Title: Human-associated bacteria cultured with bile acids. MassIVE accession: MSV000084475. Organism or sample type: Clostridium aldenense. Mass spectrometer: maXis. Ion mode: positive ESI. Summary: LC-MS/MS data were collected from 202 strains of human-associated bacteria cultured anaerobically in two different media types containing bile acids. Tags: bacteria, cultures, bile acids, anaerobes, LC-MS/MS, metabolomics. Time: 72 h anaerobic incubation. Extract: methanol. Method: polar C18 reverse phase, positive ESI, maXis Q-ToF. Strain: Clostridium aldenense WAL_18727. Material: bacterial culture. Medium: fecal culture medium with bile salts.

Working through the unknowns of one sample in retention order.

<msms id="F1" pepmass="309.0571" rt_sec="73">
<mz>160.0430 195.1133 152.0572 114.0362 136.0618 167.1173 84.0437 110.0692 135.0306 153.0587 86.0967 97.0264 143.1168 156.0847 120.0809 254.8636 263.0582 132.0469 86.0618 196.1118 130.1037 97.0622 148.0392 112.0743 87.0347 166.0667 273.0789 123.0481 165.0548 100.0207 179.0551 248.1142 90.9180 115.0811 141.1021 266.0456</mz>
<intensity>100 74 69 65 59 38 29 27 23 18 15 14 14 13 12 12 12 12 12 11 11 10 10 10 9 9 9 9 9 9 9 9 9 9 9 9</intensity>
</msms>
Small ions: 86.0967 C5H12N+, 84.0437 C4H6NO+. Often a marker: 84.0437 (glutamate or glutamine fragment); isomers are possible. Tentative formulas, best first: C10H17N2O5S2+ 0.10.

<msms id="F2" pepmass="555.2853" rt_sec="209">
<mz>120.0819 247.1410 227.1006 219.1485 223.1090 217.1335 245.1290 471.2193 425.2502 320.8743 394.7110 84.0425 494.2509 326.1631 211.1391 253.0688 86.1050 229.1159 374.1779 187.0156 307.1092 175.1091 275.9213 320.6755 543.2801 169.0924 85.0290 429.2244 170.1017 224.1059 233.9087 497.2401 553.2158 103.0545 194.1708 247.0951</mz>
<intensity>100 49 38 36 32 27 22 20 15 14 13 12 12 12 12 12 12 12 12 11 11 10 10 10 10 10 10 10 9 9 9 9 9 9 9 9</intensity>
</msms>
Small ions: 103.0545 C8H7+, 85.0290 C4H5O2+.

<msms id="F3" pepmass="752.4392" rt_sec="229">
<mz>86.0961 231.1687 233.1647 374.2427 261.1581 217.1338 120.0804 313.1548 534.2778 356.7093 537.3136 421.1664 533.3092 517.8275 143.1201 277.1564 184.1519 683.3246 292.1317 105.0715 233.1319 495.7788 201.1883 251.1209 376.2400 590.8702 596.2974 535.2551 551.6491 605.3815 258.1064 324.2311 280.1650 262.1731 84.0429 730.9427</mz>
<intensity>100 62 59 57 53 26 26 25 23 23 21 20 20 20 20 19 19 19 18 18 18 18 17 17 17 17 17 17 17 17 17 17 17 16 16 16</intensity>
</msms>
Small ions: 120.0804 C8H10N+, 86.0961 C5H12N+. Often a marker: 120.0804 (phenylalanine immonium), 86.0961 (leucine or isoleucine immonium); isomers are possible.

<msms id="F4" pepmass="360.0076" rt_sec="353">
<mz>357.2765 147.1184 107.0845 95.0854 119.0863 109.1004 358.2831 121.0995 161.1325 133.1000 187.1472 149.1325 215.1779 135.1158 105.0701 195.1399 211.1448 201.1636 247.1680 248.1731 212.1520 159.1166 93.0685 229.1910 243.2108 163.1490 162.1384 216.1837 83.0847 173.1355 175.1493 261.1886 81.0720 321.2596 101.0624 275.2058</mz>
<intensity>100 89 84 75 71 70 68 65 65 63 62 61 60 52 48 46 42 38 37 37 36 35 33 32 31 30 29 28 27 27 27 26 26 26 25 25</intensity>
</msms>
Small ions: 159.1166 C12H15+, 149.1325 C11H17+, 135.1158 C10H15+, 119.0863 C9H11+, 109.1004 C8H13+, 107.0845 C8H11+, 105.0701 C8H9+, 95.0854 C7H11+, 83.0847 C6H11+.
